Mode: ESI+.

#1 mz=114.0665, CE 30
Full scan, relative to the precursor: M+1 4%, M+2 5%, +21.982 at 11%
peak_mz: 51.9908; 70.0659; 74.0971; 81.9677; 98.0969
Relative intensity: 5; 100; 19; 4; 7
The ion is C4H8N3O+. A better scan would help confirm this. It comes off at 1379 s.

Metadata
Organism: Mus musculus
MS platform: Thermo Q Exactive HF-X Orbitrap
Study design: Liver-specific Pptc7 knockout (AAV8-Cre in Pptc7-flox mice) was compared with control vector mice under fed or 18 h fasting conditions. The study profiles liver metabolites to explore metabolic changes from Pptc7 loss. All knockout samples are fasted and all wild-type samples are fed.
Extract: acetonitrile/methanol/water 4/4/2
Treatment: fed (control)
Genotype: wild type
Method: HILIC positive mode
Material: Liver
Dataset: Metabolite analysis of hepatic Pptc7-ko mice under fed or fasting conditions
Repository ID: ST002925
